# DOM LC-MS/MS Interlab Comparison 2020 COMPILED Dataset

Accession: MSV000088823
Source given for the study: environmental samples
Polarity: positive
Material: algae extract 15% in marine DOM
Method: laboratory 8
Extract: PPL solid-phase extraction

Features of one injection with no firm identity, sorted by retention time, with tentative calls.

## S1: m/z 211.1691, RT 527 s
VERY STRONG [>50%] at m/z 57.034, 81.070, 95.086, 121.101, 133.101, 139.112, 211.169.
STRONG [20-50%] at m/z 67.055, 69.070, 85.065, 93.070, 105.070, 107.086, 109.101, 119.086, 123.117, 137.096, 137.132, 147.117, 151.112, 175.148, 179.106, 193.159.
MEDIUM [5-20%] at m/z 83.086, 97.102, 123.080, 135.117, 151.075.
Likely formula C13H22O2 ([M+H]+, ion C13H23O2+).
Annotated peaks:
  m/z 57.034 C3H5O+ (C10H18O lost)
  m/z 67.055 C5H7+ (C8H16O2 lost)
  m/z 69.070 C5H9+ (C8H14O2 lost)
  m/z 81.070 C6H9+ (C7H14O2 lost)
  m/z 83.086 C6H11+ (C7H12O2 lost)
  m/z 85.065 C5H9O+ (C8H14O lost)
  m/z 93.070 C7H9+ (C6H14O2 lost)
  m/z 95.086 C7H11+ (C6H12O2 lost)
  m/z 97.102 C7H13+ (C6H10O2 lost)
  m/z 105.070 C8H9+ (C5H14O2 lost)
  m/z 107.086 C8H11+ (C5H12O2 lost)
  m/z 109.101 C8H13+ (C5H10O2 lost)
  m/z 121.101 C9H13+ (C4H10O2 lost)
  m/z 123.080 C8H11O+ (C5H12O lost)
  m/z 123.117 C9H15+ (C4H8O2 lost)
  m/z 133.101 C10H13+ (C3H10O2 lost)
  m/z 135.117 C10H15+ (C3H8O2 lost)
  m/z 137.096 C9H13O+ (C4H10O lost)
  m/z 137.132 C10H17+ (C3H6O2 lost)
  m/z 139.112 C9H15O+ (C4H8O lost)
  m/z 147.117 C11H15+ (C2H8O2 lost)
  m/z 151.112 C10H15O+ (C3H8O lost)
  m/z 175.148 C13H19+ (2 H2O lost)
  m/z 193.159 C13H21O+ (H2O lost)
  m/z 211.169 C13H23O2+ precursor

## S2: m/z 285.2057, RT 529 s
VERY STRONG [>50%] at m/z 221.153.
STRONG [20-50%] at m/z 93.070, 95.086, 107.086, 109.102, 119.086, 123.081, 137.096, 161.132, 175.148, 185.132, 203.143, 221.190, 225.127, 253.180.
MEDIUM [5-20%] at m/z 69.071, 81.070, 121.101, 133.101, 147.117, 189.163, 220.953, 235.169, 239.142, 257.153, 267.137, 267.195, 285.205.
Likely formula C16H28O4 ([M+H]+, ion C16H29O4+).
Annotated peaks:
  m/z 69.071 C5H9+
  m/z 81.070 C6H9+
  m/z 93.070 C7H9+ (C9H20O4 lost)
  m/z 95.086 C7H11+ (C9H18O4 lost)
  m/z 107.086 C8H11+ (C8H18O4 lost)
  m/z 109.102 C8H13+ (C8H16O4 lost)
  m/z 119.086 C9H11+ (C7H18O4 lost)
  m/z 121.101 C9H13+ (C7H16O4 lost)
  m/z 123.081 C8H11O+ (C8H18O3 lost)
  m/z 133.101 C10H13+ (C6H16O4 lost)
  m/z 137.096 C9H13O+ (C7H16O3 lost)
  m/z 147.117 C11H15+ (C5H14O4 lost)
  m/z 175.148 C13H19+ (C3H10O4 lost)
  m/z 185.132 C14H17+ (C2H12O4 lost)
  m/z 189.163 C14H21+ (C2H8O4 lost)
  m/z 203.143 C14H19O+ (C2H10O3 lost)
  m/z 221.153 C14H21O2+ (C2H8O2 lost)
  m/z 221.190 C15H25O+ (CH2O2 + H2O lost)
  m/z 235.169 C15H23O2+ (CH6O2 lost)
  m/z 253.180 C15H25O3+ (CH4O lost)
  m/z 267.195 C16H27O3+ (H2O lost)
  m/z 285.205 C16H29O4+ precursor
Candidates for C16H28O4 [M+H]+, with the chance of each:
  dimethyl tetradec-2-enedioate, COC(=O)C=CCCCCCCCCCCC(=O)OC 7%
  something else 93%

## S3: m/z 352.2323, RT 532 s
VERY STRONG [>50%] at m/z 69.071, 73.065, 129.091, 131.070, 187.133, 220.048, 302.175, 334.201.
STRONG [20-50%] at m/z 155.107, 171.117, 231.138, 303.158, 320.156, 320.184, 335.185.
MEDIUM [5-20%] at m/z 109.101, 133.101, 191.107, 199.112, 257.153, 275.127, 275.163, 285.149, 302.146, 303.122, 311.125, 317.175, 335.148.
Likely formula C16H30O7 ([M+NH4]+, ion C16H34NO7+). This scan alone may not settle the call.
Annotated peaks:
  m/z 69.071 C5H9+
  m/z 73.065 C4H9O+
  m/z 109.101 C8H13+
  m/z 129.091 C7H13O2+
  m/z 131.070 C6H11O3+
  m/z 133.101 C10H13+
  m/z 155.107 C9H15O2+ (C7H19NO5 lost)
  m/z 171.117 C13H15+ (C3H19NO7 lost)
  m/z 187.133 C10H19O3+ (C6H15NO4 lost)
  m/z 191.107 C12H15O2+ (C4H19NO5 lost)

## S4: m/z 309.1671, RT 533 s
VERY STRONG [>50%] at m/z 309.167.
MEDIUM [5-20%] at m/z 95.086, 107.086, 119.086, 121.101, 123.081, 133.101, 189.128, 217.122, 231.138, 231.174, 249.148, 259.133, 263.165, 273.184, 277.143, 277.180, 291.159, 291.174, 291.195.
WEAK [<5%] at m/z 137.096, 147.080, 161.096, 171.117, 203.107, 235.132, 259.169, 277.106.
Ion formula probably C15H26NaO5+.
Annotated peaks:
  m/z 95.086 C7H11+
  m/z 107.086 C8H11+
  m/z 119.086 C9H11+ (C6H15NaO5 lost)
  m/z 121.101 C9H13+ (C6H13NaO5 lost)
  m/z 123.081 C8H11O+ (C7H15NaO4 lost)
  m/z 133.101 C10H13+ (C5H13NaO5 lost)
  m/z 137.096 C9H13O+ (C6H13NaO4 lost)
  m/z 147.080 C10H11O+ (C5H15NaO4 lost)
  m/z 161.096 C11H13O+ (C4H13NaO4 lost)
  m/z 171.117 C13H15+ (C2H11NaO5 lost)
  m/z 189.128 C13H17O+ (C2H9NaO4 lost)
  m/z 203.107 C13H15O2+ (C2H11NaO3 lost)
  m/z 217.122 C14H17O2+ (CH9NaO3 lost)
  m/z 231.138 C15H19O2+ (H7NaO3 lost)
  m/z 235.132 C14H19O3+ (CH7NaO2 lost)
  m/z 249.148 C15H21O3+ (H5NaO2 lost)
  m/z 309.167 C15H26NaO5+ precursor

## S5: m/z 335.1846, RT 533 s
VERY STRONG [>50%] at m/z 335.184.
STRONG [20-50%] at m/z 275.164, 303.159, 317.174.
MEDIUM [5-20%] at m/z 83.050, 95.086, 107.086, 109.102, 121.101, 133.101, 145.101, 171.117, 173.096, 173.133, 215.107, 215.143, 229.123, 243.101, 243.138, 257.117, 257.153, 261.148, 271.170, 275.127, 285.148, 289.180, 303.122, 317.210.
Precursor loses H2O to 317.174, CH4O to 303.159, CH2O2 to 289.180, C2H4O2 to 275.164. Low-mass fragments fit 173.133 C13H17+, 171.117 C13H15+, 145.101 C11H13+, 133.101 C10H13+, 121.101 C9H13+, 109.102 C8H13+, 107.086 C8H11+, 95.086 C7H11+, 83.050 C5H7O+.

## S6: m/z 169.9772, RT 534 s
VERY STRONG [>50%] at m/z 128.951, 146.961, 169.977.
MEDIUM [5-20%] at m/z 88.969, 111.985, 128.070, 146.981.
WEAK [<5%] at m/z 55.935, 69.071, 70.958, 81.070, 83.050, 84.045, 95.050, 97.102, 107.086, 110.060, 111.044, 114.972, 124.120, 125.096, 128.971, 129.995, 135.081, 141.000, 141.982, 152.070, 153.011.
Likely inorganic or metal-containing ion.

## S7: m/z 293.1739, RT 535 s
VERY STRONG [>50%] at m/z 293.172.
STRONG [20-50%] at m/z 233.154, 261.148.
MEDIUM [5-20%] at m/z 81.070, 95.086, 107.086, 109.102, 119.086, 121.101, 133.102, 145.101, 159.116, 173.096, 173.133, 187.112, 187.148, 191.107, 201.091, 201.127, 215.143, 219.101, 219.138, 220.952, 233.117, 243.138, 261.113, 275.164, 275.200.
Precursor loses H2O to 275.164, CH4O to 261.148, C2H4O2 to 233.154. Tentative formulas, best first: C17H25O4+ (score 0.87, explains 73%). Assuming C17H25O4+: fragments: 275.164 C17H23O3+, 261.148 C16H21O3+, 243.138 C16H19O2+, 233.154 C15H21O2+, 233.117 C14H17O3+, 219.138 C14H19O2+, 219.101 C13H15O3+, 215.143 C15H19O+, 201.127 C14H17O+, 191.107 C12H15O2+, 187.148 C14H19+, 187.112 C13H15O+, 173.133 C13H17+, 173.096 C12H13O+, 159.116 C12H15+, 145.101 C11H13+, 133.102 C10H13+, 121.101 C9H13+, 119.086 C9H11+, 109.102 C8H13+, 107.086 C8H11+, 95.086 C7H11+, 81.070 C6H9+. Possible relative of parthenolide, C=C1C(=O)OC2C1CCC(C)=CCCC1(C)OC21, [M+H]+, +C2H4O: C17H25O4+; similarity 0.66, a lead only.

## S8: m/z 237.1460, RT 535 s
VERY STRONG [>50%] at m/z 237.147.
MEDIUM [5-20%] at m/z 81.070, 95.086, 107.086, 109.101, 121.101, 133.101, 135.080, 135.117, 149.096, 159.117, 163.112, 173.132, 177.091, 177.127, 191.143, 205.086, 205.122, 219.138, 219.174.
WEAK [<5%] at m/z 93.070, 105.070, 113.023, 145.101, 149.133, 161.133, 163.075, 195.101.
Likely formula C12H22O3 ([M+Na]+, ion C12H22NaO3+). Another ion of the same compound would help confirm this.
Annotated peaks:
  m/z 81.070 C6H9+ (C6H13NaO3 lost)
  m/z 93.070 C7H9+ (C5H13NaO3 lost)
  m/z 95.086 C7H11+ (C5H11NaO3 lost)
  m/z 105.070 C8H9+ (C4H13NaO3 lost)
  m/z 107.086 C8H11+ (C4H11NaO3 lost)
  m/z 109.101 C8H13+ (C4H9NaO3 lost)
  m/z 121.101 C9H13+ (C3H9NaO3 lost)
  m/z 133.101 C10H13+ (C2H9NaO3 lost)
  m/z 135.080 C9H11O+ (C3H11NaO2 lost)
  m/z 135.117 C10H15+ (C2H7NaO3 lost)
  m/z 145.101 C11H13+ (CH9NaO3 lost)
  m/z 149.096 C10H13O+ (C2H9NaO2 lost)
  m/z 149.133 C11H17+ (CH5NaO3 lost)
  m/z 159.117 C12H15+ (H7NaO3 lost)
  m/z 161.133 C12H17+ (H5NaO3 lost)
  m/z 163.112 C11H15O+ (CH7NaO2 lost)
  m/z 177.127 C12H17O+ (H5NaO2 lost)
  m/z 237.147 C12H22NaO3+ precursor

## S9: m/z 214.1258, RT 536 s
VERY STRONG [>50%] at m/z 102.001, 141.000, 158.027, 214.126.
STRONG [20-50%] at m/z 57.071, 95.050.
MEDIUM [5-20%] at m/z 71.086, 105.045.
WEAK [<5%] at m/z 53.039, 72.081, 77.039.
Likely Octhilinone, CCCCCCCCn1sccc1=O (C11H19NOS, [M+H]+).

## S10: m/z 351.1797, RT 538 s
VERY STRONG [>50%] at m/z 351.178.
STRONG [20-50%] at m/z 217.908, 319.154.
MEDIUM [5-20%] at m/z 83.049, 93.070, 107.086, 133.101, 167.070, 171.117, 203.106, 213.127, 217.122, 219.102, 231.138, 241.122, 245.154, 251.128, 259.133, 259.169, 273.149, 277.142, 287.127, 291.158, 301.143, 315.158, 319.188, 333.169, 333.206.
Precursor loses H2O to 333.169, CH4O to 319.154, C2H4O2 to 291.158, C6H12O6 to 171.117. Low-mass fragments fit 171.117 C13H15+, 133.101 C10H13+, 107.086 C8H11+, 93.070 C7H9+, 83.049 C5H7O+.

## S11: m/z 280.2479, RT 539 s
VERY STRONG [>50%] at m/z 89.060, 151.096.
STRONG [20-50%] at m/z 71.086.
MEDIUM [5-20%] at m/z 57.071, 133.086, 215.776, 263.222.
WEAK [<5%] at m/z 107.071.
Tentatively 2-[2-(2-octoxyethoxy)ethoxy]ethanol, CCCCCCCCOCCOCCOCCO or a related isomer (C14H30O4, [M+NH4]+). Class: Organooxygen compounds.
Annotated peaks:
  m/z 57.071 C4H9+
  m/z 71.086 C5H11+
  m/z 107.071 C4H11O3+ (C10H23NO lost)
  m/z 151.096 C6H15O4+ (C8H19N lost)
  m/z 263.222 C14H31O4+ (NH3 lost)
Candidates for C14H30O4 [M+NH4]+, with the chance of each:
  2-[2-(2-octoxyethoxy)ethoxy]ethanol, CCCCCCCCOCCOCCOCCO 43%
  something else 57%

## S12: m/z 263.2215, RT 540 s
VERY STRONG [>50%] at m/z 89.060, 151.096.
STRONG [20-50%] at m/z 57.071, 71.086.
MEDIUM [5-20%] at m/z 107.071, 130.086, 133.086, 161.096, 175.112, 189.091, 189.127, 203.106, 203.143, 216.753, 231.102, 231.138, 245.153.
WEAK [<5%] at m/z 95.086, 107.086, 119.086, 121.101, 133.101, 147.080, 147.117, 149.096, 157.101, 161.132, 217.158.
Tentatively 2-[2-(2-octoxyethoxy)ethoxy]ethanol, CCCCCCCCOCCOCCOCCO or a related isomer (C14H30O4, [M+H]+). Class: Organooxygen compounds.
Annotated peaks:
  m/z 57.071 C4H9+
  m/z 71.086 C5H11+ (C9H20O4 lost)
  m/z 107.071 C4H11O3+ (C10H20O lost)
  m/z 119.086 C9H11+ (C5H20O4 lost)
  m/z 133.101 C10H13+ (C4H18O4 lost)
  m/z 151.096 C6H15O4+ (C8H16 lost)
Candidates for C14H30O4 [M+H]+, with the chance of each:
  2-[2-(2-octoxyethoxy)ethoxy]ethanol, CCCCCCCCOCCOCCOCCO 37%
  something else 63%

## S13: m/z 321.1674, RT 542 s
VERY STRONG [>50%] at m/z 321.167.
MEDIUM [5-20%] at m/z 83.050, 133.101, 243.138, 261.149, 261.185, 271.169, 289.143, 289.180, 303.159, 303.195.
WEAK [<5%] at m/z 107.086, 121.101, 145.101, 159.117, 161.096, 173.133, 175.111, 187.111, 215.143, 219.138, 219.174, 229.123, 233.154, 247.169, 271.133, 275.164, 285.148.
Ion formula C16H26NaO5+; adduct and structure open. Another ion of the same compound would help confirm this.
Annotated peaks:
  m/z 83.050 C5H7O+
  m/z 107.086 C8H11+
  m/z 121.101 C9H13+
  m/z 133.101 C10H13+ (C6H13NaO5 lost)
  m/z 145.101 C11H13+ (C5H13NaO5 lost)
  m/z 159.117 C12H15+ (C4H11NaO5 lost)
  m/z 161.096 C11H13O+ (C5H13NaO4 lost)
  m/z 173.133 C13H17+ (C3H9NaO5 lost)
  m/z 175.111 C12H15O+ (C4H11NaO4 lost)
  m/z 187.111 C13H15O+ (C3H11NaO4 lost)
  m/z 215.143 C15H19O+ (CH7NaO4 lost)
  m/z 219.138 C14H19O2+ (C2H7NaO3 lost)
  m/z 219.174 C15H23O+ (CH3NaO4 lost)
  m/z 229.123 C15H17O2+ (CH9NaO3 lost)
  m/z 233.154 C15H21O2+ (CH5NaO3 lost)
  m/z 243.138 C16H19O2+ (H7NaO3 lost)
  m/z 247.169 C16H23O2+ (H3NaO3 lost)
  m/z 261.149 C16H21O3+ (H5NaO2 lost)
  m/z 321.167 C16H26NaO5+ precursor

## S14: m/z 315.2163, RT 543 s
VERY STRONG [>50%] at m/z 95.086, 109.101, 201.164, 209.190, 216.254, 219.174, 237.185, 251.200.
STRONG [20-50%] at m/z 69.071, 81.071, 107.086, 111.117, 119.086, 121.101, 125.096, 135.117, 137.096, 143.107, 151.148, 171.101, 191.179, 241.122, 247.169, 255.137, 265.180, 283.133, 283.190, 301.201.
Likely formula C17H30O5 ([M+H]+, ion C17H31O5+).
Annotated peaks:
  m/z 69.071 C5H9+
  m/z 81.071 C6H9+
  m/z 95.086 C7H11+
  m/z 107.086 C8H11+
  m/z 109.101 C8H13+
  m/z 111.117 C8H15+
  m/z 119.086 C9H11+ (C8H20O5 lost)
  m/z 121.101 C9H13+ (C8H18O5 lost)
  m/z 125.096 C8H13O+ (C9H18O4 lost)
  m/z 135.117 C10H15+ (C7H16O5 lost)
  m/z 137.096 C9H13O+ (C8H18O4 lost)
  m/z 143.107 C8H15O2+ (C9H16O3 lost)
  m/z 151.148 C11H19+ (C6H12O5 lost)
  m/z 171.101 C9H15O3+ (C8H16O2 lost)
  m/z 191.179 C14H23+ (C3H8O5 lost)
  m/z 201.164 C15H21+ (C2H10O5 lost)
  m/z 209.190 C14H25O+ (C3H6O4 lost)
  m/z 219.174 C15H23O+ (C2H8O4 lost)
  m/z 237.185 C15H25O2+ (C2H6O3 lost)
  m/z 247.169 C16H23O2+ (CH8O3 lost)
  m/z 251.200 C16H27O2+ (CH2O2 + H2O lost)
  m/z 265.180 C16H25O3+ (CH6O2 lost)
  m/z 283.190 C16H27O4+ (CH4O lost)
  m/z 301.201 C16H29O5+ (CH2 lost)

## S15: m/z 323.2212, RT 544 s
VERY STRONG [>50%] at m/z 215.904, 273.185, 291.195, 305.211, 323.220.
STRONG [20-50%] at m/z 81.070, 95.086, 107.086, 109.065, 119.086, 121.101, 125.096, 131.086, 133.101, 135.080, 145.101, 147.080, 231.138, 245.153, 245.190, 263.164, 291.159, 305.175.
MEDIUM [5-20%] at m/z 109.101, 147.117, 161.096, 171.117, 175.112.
Ion formula C19H31O4+; adduct and structure open.
Annotated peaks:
  m/z 81.070 C6H9+
  m/z 95.086 C7H11+
  m/z 107.086 C8H11+
  m/z 109.065 C7H9O+
  m/z 109.101 C8H13+
  m/z 119.086 C9H11+
  m/z 121.101 C9H13+
  m/z 125.096 C8H13O+ (C11H18O3 lost)
  m/z 131.086 C10H11+ (C9H20O4 lost)
  m/z 133.101 C10H13+ (C9H18O4 lost)
  m/z 135.080 C9H11O+ (C10H20O3 lost)
  m/z 145.101 C11H13+ (C8H18O4 lost)
  m/z 147.080 C10H11O+ (C9H20O3 lost)
  m/z 147.117 C11H15+ (C8H16O4 lost)
  m/z 161.096 C11H13O+ (C8H18O3 lost)
  m/z 171.117 C13H15+ (C6H16O4 lost)
  m/z 175.112 C12H15O+ (C7H16O3 lost)
  m/z 245.153 C16H21O2+ (C3H10O2 lost)
  m/z 245.190 C17H25O+ (C2H6O3 lost)
  m/z 263.164 C16H23O3+ (C3H8O lost)
  m/z 273.185 C18H25O2+ (CH6O2 lost)
  m/z 291.195 C18H27O3+ (CH4O lost)
  m/z 323.220 C19H31O4+ precursor

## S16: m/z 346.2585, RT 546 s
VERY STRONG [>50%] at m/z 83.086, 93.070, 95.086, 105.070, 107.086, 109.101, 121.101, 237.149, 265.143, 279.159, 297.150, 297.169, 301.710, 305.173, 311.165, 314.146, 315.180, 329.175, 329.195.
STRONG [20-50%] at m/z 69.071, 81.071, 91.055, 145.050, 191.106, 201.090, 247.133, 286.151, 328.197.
Ion formula C18H36NO5+; adduct and structure open. This scan alone may not settle the call.

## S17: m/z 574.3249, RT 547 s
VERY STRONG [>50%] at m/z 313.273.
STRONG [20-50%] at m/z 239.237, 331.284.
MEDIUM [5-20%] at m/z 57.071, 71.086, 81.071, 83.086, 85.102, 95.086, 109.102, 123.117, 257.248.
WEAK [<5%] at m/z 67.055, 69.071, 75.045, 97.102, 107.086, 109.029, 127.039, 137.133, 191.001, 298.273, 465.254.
Tentatively the lipid SQMG 16:0 (C25H48O11S, [M+NH4]+).
Annotated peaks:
  m/z 57.071 C4H9+
  m/z 69.071 C5H9+
  m/z 71.086 C5H11+
  m/z 81.071 C6H9+
  m/z 83.086 C6H11+
  m/z 85.102 C6H13+
  m/z 95.086 C7H11+
  m/z 97.102 C7H13+
  m/z 109.102 C8H13+
  m/z 123.117 C9H15+
  m/z 239.237 C16H31O+
  m/z 257.248 C16H33O2+
  m/z 313.273 C19H37O3+
  m/z 331.284 C19H39O4+

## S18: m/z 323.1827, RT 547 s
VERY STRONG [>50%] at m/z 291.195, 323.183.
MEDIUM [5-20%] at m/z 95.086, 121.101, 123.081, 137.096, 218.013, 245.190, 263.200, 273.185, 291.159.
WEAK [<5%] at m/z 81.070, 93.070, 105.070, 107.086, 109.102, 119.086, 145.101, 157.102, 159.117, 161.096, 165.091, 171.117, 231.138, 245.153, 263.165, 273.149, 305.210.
Ion formula C16H28NaO5+; adduct and structure open. Another ion of the same compound would help confirm this.

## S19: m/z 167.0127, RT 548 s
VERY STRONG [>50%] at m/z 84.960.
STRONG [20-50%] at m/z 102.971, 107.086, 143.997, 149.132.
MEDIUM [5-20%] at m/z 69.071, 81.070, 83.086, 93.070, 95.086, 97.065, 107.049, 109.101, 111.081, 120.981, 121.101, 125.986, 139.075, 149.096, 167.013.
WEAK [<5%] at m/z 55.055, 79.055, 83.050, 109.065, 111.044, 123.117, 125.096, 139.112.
Likely calcium adduct ion: CaC5H7N2O2+. This scan alone may not settle the call.
